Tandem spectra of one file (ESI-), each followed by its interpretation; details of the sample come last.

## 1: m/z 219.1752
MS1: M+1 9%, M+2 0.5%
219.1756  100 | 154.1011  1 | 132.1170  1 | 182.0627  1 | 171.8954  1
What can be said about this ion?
Ion formula probably C15H23O-. Elutes at 1.8 min.

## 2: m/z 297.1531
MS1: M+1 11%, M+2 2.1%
297.1537  100 C16H25O3S- precursor | 183.0119  43 C8H7O3S- loss of C8H18 | 119.0494  8 | 79.9563  3 | 197.0279  2 C9H9O3S- loss of C7H16 | 170.0043  1
What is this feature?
[M-H]- of C16H26O3S; a weak lead is 4-decan-3-ylbenzenesulfonic acid, CCCCCCCC(CC)c1ccc(S(=O)(=O)O)cc1 or something close to it. Confidence 0.51. Elutes at 2.7 min.
Ranked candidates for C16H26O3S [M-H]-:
- 4-decan-3-ylbenzenesulfonic acid, CCCCCCCC(CC)c1ccc(S(=O)(=O)O)cc1 (0.26)
- 4-decan-5-ylbenzenesulfonic acid, CCCCCC(CCCC)c1ccc(S(=O)(=O)O)cc1 (0.13)
- C10-LAS, CCCCCCC(CCC)c1ccc(S(=O)(=O)O)cc1 (0.10)
- 4-decan-2-ylbenzenesulfonic acid, CCCCCCCCC(C)c1ccc(S(=O)(=O)O)cc1 (0.09)
- other (0.42)

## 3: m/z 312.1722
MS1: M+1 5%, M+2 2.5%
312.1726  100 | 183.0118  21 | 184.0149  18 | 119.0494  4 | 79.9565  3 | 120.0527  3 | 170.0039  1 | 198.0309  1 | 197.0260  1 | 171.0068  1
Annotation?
Ion formula C17H27O3S-; adduct and structure open. The selected precursor is its M+1 isotope peak. Elutes at 2.7 min.

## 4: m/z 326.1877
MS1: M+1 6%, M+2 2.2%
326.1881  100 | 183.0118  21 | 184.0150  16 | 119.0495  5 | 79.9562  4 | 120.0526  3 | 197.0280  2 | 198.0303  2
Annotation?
Ion C18H29O3S-, likely [M-H]- of C18H30O3S; structure open. The selected precursor is its M+1 isotope peak. Confidence 0.84. Elutes at 2.7 min.

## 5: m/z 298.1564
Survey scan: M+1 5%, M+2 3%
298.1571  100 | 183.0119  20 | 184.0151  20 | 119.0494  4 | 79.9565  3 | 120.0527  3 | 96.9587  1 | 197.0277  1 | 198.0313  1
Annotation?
Ion formula C16H25O3S-; adduct and structure open. The selected precursor is its M+1 isotope peak. Elutes at 2.8 min.

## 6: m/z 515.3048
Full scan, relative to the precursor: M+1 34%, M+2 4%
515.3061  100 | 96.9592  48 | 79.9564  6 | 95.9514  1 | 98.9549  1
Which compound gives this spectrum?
Ion C27H47O7S-, likely [M-H]- of C27H48O7S; structure open. Elutes at 2.9 min.

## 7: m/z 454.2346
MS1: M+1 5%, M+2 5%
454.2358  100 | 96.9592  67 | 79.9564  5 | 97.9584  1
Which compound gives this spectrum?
Ion formula probably C24H37O6S-. The selected precursor is its M+1 isotope peak. Elutes at 3.1 min.

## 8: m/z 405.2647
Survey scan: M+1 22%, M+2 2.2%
405.2656  100 C24H37O5- precursor | 69.0335  1 | 287.2026  1 C19H27O2- loss of C5H10O3 | 289.2176  1 C19H29O2- loss of C5H8O3 | 361.2752  1 C23H37O3- loss of CO2 | 123.0803  1
Annotation?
Ion formula C24H37O5-; adduct and structure open. Confidence 1.00. Elutes at 3.4 min.

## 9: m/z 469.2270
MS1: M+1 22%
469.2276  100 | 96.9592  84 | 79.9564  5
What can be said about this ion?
Ion C24H37O7S-, likely [M-H]- of C24H38O7S; structure open. Elutes at 3.4 min.

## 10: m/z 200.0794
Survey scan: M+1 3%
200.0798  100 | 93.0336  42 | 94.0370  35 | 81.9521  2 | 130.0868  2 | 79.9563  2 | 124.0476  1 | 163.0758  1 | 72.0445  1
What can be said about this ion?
Ion formula probably C13H11O2-. The selected precursor is its M+1 isotope peak. Elutes at 3.4 min.

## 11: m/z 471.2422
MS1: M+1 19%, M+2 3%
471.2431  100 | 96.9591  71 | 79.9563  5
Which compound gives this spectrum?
Ion formula probably C24H39O7S-. A better scan would help confirm this. Elutes at 3.5 min.

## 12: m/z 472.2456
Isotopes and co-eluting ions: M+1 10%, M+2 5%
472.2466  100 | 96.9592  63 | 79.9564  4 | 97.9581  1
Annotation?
Ion formula C24H39O7S-; adduct and structure open. The selected precursor is its M+1 isotope peak. Elutes at 3.5 min.

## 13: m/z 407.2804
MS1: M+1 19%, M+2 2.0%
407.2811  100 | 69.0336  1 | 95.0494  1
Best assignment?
Ion formula probably C24H39O5-. Elutes at 3.5 min.

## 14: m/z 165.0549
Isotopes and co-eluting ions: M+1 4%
147.0445  100 C9H7O2- loss of H2O | 165.0552  64 C9H9O3- precursor | 119.0494  22 | 72.9921  18 | 101.0388  3
Annotation?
Ion formula probably C9H9O3-. This spectrum alone may not be enough to confirm it. Confidence 0.62. Elutes at 3.6 min.

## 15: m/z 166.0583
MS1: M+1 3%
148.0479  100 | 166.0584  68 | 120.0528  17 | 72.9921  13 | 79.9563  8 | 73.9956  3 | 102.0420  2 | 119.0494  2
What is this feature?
Ion formula probably C9H9O3-. The selected precursor is its M+1 isotope peak. Elutes at 3.7 min.

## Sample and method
Organism or sample type: Homo sapiens
Acquired on: Thermo Q Exactive HF hybrid Orbitrap
Time: infancy
Clinical group: peanut allergic
Material: feces
This injection: chromatography: HILIC; SeQuant ZIC-pHILIC (150 x 2.1 mm,5um); allergic infant: Allergic infant
Dataset: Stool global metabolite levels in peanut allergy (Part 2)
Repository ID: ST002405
